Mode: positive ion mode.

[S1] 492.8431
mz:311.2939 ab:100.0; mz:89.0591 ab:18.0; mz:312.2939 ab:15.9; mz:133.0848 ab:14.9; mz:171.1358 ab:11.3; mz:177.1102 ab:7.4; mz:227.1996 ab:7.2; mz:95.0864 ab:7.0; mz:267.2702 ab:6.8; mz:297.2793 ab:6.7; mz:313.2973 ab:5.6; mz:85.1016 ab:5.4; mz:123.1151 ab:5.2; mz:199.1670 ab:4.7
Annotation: By mass alone: 89.0591 C4H9O2+, 85.1016 C6H13+. RT 7.9 min.

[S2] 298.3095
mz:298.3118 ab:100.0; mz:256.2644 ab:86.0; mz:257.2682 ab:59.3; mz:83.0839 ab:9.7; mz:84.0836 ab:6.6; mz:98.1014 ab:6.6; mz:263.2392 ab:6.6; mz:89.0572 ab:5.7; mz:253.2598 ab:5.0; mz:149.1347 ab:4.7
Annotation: C19H40NO+; most likely C19H39NO as [M+H]+. No structure assigned. This scan alone may not settle the call. RT 7.9 min.
Peaks: 256.2644 C16H34NO+; 298.3118 precursor

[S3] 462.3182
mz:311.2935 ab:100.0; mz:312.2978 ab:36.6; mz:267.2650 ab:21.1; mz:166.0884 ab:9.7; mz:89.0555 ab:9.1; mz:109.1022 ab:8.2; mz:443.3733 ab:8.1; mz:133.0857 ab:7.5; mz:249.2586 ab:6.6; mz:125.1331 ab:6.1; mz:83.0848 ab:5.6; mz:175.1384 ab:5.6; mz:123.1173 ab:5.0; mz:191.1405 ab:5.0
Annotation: Best ion formula, uncertain: C27H44NO5+. This scan alone may not settle the call. RT 7.9 min.
Ranked candidates for C27H40O5 [M+NH4]+: CC1CCC2(OC1)OC1CC3C4CCC5CC(O)CCC5(C)C4C(=O)C(=O)C3(C)C1C2C, p=0.13; CC1COC2(OC3CC4C5CCC6CC(O)CCC6(C)C5CC(=O)C4(C)C3C2C)C(=O)C1, p=0.08; Nummularogenin, CC1CCC2(OC1)OC1CC3C4CCC5CC(O)C(=O)CC5(C)C4CC(=O)C3(C)C1C2C, p=0.08; CC1COC2(OC3CC4C5CC(=O)C6CC(O)CCC6(C)C5CCC4(C)C3C2C)C(=O)C1, p=0.07; none of these, p=0.64
Peaks: 83.0848 C6H11+; 123.1173 C9H15+; 125.1331 C9H17+; 249.2586 C18H33+; 311.2935 C20H39O2+

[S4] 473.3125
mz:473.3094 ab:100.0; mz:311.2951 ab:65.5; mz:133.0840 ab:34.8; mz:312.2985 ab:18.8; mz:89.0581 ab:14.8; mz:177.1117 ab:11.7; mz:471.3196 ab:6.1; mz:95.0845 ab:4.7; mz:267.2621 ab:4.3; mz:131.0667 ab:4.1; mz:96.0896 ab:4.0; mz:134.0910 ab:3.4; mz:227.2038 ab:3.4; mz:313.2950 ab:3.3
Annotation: Best ion formula, uncertain: C25H45O8+. This scan alone may not settle the call. RT 8.0 min.
Peaks: 95.0845 C7H11+; 177.1117 C8H17O4+; 311.2951 C20H39O2+; 473.3094 precursor

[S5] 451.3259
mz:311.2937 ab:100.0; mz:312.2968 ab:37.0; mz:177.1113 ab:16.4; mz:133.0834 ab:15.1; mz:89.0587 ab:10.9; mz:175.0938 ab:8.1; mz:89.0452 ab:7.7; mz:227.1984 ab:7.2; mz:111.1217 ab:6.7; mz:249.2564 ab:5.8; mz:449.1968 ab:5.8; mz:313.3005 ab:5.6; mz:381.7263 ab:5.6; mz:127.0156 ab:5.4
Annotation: By mass alone: 89.0587 C4H9O2+. RT 8.0 min.

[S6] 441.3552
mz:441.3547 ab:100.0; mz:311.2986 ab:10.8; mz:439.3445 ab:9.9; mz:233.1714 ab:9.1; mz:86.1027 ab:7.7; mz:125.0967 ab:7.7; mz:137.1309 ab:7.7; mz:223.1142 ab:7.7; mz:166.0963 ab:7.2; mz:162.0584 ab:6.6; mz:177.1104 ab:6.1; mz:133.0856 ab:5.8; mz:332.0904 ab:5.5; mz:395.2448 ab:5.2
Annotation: Best ion formula, uncertain: C26H49O5+. This scan alone may not settle the call. RT 8.0 min.

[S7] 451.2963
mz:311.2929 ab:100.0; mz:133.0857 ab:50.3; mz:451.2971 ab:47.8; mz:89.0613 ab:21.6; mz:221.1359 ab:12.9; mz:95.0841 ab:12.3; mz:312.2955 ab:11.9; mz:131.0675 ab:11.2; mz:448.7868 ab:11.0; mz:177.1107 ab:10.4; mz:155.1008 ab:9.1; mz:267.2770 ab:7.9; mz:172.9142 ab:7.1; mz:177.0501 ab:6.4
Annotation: Best ion formula, uncertain: C26H40N2NaO3+. This ion alone may not settle the call. RT 8.0 min.

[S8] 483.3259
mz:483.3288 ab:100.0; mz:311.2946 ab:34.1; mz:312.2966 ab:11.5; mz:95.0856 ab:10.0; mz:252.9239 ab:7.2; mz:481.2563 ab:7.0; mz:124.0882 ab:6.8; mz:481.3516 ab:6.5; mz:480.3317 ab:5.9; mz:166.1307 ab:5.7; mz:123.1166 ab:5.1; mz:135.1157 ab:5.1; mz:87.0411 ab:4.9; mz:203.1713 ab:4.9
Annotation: By mass alone: 135.1157 C10H15+, 123.1166 C9H15+, 95.0856 C7H11+. RT 8.0 min.

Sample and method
Source: Homo sapiens
Acquired on: maXis impact HD
Study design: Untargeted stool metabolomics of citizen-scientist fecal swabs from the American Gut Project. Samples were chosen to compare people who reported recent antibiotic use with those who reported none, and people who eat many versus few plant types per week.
Material: stool (fecal swab)
Method: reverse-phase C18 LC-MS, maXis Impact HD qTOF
Extract: 90% ethanol-water
Data set: American Gut Phase 1 - Metabolomics
Tags: human, stool, fecal, metabolome
